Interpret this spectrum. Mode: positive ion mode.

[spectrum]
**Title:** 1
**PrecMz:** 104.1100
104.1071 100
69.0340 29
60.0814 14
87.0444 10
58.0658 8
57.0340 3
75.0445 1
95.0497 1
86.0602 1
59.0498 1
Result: No confident match or formula. Retention time: 2.0 min.

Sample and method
Organisms in the study include: Bacteria, Fungi
Acquired on: Q Exactive Plus
Setting: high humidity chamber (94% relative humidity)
Material: building material coupon swab
Data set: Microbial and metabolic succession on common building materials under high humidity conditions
